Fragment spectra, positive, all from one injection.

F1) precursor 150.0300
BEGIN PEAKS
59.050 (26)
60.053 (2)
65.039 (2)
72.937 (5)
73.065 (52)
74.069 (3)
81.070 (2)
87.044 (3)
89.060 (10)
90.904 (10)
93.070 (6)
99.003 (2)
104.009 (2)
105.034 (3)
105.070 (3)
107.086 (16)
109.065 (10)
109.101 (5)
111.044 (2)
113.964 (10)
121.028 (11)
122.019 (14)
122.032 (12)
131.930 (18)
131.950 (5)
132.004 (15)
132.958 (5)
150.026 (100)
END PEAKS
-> No formula scored well. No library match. Eluted at 0.5 min.

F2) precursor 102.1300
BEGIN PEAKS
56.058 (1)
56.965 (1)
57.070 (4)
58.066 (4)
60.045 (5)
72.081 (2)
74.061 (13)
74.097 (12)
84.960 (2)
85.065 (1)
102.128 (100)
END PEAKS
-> Ion C6H16N+, likely [M+H]+ of C6H15N; structure open. Class: Organonitrogen compounds. Eluted at 0.7 min.
Chance of each structure for C6H15N [M+H]+: 0.14 Triethylamine, CCN(CC)CC | 0.09 hexylamine, CCCCCCN | 0.06 methanidyl(pentan-2-yl)azanium, [CH2-][NH2+]C(C)CCC | 0.71 not listed
Fragment ions: 57.070 C4H9+ | 58.066 C3H8N+ | 72.081 C4H10N+ | 74.097 C4H12N+ | 102.128 precursor

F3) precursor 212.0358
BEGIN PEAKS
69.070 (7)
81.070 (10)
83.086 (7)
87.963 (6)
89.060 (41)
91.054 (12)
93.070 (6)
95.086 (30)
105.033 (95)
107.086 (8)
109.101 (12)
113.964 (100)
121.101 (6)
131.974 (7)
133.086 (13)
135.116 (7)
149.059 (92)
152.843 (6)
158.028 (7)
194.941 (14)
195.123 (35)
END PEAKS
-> Fragments with one fitting formula: 91.054 C7H7+. No formula scored well. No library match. Eluted at 0.8 min.

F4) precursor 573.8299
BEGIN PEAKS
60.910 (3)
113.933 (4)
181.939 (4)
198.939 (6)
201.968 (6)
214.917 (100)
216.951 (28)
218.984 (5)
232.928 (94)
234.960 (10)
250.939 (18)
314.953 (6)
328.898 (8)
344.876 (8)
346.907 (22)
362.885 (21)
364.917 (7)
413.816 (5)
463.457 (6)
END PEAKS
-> Likely inorganic or metal-containing ion. Eluted at 1.1 min.

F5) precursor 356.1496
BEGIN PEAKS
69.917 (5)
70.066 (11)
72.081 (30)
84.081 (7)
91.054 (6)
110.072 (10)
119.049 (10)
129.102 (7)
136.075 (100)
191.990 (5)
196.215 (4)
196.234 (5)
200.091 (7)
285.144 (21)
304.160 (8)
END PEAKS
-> Fragments with one fitting formula: 129.102 C6H13N2O+, 91.054 C7H7+, 84.081 C5H10N+, 72.081 C4H10N+, 70.066 C4H8N+. No formula scored well. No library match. Eluted at 1.3 min.

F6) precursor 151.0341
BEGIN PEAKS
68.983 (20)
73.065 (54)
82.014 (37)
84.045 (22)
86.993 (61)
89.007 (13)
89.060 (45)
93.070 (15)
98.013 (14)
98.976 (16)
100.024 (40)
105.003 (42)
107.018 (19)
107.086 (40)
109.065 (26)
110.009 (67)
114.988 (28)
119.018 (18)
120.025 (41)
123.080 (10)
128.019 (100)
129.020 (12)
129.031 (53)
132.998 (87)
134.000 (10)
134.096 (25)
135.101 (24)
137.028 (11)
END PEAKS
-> Reads as magnesium adduct ion (MgC5H7N2O2+). This scan alone may not settle the call. Eluted at 1.4 min.

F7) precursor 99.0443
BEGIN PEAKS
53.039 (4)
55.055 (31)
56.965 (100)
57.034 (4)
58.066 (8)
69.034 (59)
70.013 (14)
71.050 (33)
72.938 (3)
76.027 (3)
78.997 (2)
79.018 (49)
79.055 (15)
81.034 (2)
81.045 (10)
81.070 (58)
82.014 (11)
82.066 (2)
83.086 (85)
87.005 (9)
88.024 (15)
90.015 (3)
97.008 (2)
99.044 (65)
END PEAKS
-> Mass differences fit CO to 71.050, CH2O to 69.034, CO2 to 55.055. Fragments with one fitting formula: 71.050 C4H7O+, 69.034 C4H5O+. No formula scored well. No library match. Eluted at 1.4 min.

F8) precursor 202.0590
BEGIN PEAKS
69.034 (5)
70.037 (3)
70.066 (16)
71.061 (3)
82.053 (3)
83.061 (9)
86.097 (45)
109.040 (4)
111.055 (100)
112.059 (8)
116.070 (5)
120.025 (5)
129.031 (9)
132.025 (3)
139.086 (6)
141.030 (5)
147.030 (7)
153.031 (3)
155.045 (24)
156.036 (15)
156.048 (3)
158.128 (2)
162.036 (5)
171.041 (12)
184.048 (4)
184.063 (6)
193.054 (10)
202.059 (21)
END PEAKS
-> Fragments with one fitting formula: 155.045 C6H7N2O3+, 111.055 C5H7N2O+, 83.061 C4H7N2+, 70.066 C4H8N+, 69.034 C4H5O+. No formula scored well. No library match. Eluted at 1.5 min.

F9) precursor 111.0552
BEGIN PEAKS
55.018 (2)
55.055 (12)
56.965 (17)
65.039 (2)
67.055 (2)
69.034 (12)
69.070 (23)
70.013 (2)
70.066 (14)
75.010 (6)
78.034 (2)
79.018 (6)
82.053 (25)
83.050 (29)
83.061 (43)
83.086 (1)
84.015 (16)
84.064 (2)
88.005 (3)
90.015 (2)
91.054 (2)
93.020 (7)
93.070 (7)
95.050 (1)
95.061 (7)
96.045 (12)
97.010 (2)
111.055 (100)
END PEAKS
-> Tentatively Imidazole-4-acetaldehyde, O=CCc1c[nH]cn1 (C5H6N2O, [M+H]+). Eluted at 1.5 min.

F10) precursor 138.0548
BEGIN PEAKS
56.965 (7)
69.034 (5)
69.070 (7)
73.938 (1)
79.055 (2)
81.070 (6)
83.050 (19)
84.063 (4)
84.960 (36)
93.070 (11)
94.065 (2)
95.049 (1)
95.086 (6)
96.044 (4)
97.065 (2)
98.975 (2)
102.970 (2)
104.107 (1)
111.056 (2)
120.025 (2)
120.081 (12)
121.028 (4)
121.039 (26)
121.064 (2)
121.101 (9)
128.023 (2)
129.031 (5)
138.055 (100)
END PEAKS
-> Composition C7H8NO2+; not identified further. Eluted at 1.5 min.

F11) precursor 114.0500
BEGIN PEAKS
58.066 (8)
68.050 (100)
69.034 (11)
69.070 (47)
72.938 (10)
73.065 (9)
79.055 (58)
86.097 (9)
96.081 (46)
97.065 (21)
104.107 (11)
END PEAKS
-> Fragments with one fitting formula: 69.070 C5H9+. No formula scored well. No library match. Eluted at 1.5 min.

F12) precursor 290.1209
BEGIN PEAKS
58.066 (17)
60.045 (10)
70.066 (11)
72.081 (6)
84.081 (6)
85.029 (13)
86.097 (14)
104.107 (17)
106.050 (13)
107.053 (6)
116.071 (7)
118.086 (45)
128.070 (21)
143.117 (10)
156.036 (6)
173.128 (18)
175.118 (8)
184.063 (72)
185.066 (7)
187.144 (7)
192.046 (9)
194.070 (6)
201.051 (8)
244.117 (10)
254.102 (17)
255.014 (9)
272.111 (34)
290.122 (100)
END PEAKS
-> Mass differences fit H2O to 272.111, 2 H2O to 254.102. Fragments with one fitting formula: 128.070 C6H10NO2+, 118.086 C5H12NO2+, 116.071 C5H10NO2+, 106.050 C3H8NO3+, 104.107 C5H14NO+, 86.097 C5H12N+, 85.029 C4H5O2+, 84.081 C5H10N+, 72.081 C4H10N+. No formula scored well. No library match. Eluted at 1.5 min.

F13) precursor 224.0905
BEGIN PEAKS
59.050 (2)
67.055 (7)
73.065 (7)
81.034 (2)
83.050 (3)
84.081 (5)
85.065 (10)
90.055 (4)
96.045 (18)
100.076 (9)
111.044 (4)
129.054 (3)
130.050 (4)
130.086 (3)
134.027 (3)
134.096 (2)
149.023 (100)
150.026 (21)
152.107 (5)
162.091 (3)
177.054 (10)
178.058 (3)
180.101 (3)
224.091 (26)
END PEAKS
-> Tentative composition C11H14NO4+. Eluted at 1.5 min.
Fragment ions: 67.055 C5H7+ | 73.065 C4H9O+ | 84.081 C5H10N+ | 85.065 C5H9O+ | 90.055 C3H8NO2+ | 96.045 C5H6NO+ | 100.076 C5H10NO+ | 149.023 C8H5O3+ | 152.107 C9H14NO+ | 177.054 C10H9O3+ | 224.091 precursor

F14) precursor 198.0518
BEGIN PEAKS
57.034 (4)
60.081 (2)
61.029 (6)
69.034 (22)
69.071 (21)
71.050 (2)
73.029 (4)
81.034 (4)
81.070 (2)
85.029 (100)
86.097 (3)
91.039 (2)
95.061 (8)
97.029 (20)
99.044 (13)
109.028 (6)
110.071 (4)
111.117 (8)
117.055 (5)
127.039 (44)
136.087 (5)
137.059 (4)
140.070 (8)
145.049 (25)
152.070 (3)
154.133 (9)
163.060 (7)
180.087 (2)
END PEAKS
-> Tentative composition C5H13NO5P+. This ion alone may not settle the call. Eluted at 1.6 min.
Fragment ions: 57.034 C3H5O+ | 61.029 C2H5O2+ | 69.034 C4H5O+ | 69.071 C5H9+ | 85.029 C4H5O2+ | 97.029 C5H5O2+ | 99.044 C5H7O2+

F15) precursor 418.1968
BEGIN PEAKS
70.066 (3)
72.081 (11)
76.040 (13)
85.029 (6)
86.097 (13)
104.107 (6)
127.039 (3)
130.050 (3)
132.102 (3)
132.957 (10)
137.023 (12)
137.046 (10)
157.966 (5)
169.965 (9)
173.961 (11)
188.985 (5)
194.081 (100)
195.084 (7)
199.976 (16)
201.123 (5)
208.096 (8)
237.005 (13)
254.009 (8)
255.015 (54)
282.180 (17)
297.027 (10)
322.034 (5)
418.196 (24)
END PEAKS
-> Fragments with one fitting formula: 137.046 C5H5N4O+, 104.107 C5H14NO+, 86.097 C5H12N+, 85.029 C4H5O2+, 76.040 C2H6NO2+, 72.081 C4H10N+. No formula scored well. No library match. Eluted at 1.6 min.

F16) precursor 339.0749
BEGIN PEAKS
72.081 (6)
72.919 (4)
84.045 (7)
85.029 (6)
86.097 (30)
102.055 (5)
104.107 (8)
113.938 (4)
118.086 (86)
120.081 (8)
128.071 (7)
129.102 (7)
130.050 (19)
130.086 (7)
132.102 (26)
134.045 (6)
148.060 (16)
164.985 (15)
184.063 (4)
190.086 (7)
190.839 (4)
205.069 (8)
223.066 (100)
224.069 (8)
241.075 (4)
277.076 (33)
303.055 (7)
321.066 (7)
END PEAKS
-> Tentative formulas, best first: C13H15N4O5S+ (97% of fragment height). Top candidate: [M+H]+ of C13H14N4O5S. Assuming C13H15N4O5S+: fragment formulas: 303.055 C13H11N4O3S+, 277.076 C12H13N4O2S+, 241.075 C9H13N4O2S+, 190.086 C11H12NO2+, 164.985 C4H5O5S+, 148.060 C5H10NO4+, 134.045 C4H8NO4+, 130.050 C5H8NO3+, 128.071 C6H10NO2+, 120.081 C8H10N+, 102.055 C4H8NO2+, 85.029 C4H5O2+, 84.045 C4H6NO+, 72.081 C4H10N+. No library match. Eluted at 1.7 min.

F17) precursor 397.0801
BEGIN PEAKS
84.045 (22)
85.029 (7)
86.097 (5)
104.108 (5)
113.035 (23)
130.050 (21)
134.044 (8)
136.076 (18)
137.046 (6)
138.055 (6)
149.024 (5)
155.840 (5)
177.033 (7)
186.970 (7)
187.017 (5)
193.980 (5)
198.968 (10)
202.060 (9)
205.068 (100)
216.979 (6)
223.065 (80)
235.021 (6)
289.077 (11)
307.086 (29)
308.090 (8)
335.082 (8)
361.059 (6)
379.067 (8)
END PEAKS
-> Tentative formulas, best first: C15H17N4O7S+ (93% of fragment height). Top candidate: [M+H]+ of C15H16N4O7S. Assuming C15H17N4O7S+: fragments: 361.059 C15H13N4O5S+, 335.082 C14H15N4O4S+, 307.086 C13H15N4O3S+, 289.077 C9H13N4O7+, 223.065 C9H11N4OS+, 205.068 C12H13OS+, 202.060 C10H8N3O2+, 187.017 C6H7N2O3S+, 149.024 C8H5O3+, 138.055 C7H8NO2+, 137.046 C5H5N4O+, 136.076 C8H10NO+, 134.044 C4H8NO4+, 130.050 C5H8NO3+, 113.035 C4H5N2O2+, 86.097 C5H12N+, 85.029 C4H5O2+, 84.045 C4H6NO+. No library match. Eluted at 1.7 min.

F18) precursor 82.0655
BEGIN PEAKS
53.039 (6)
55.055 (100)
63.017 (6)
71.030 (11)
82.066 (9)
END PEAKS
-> Tentative composition C5H8N+. Eluted at 1.8 min.
Fragment ions: 53.039 C4H5+ | 55.055 C4H7+ | 82.066 precursor

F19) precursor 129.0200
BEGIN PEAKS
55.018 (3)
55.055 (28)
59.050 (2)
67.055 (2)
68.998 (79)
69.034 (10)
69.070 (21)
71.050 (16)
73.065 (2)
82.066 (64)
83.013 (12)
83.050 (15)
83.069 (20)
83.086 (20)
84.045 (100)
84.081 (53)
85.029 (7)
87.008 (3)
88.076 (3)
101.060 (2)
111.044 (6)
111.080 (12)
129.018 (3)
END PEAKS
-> Fragments with one fitting formula: 85.029 C4H5O2+, 83.013 C4H3O2+, 69.034 C4H5O+. No formula scored well. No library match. Eluted at 1.9 min.

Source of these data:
Organisms in the study include: Bacteria, Fungi
Mass spectrometer: Q Exactive Plus
Study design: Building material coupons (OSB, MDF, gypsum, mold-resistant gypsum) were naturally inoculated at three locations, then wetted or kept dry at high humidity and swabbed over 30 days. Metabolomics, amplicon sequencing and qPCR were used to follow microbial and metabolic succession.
Material: building material coupon swab
Setting: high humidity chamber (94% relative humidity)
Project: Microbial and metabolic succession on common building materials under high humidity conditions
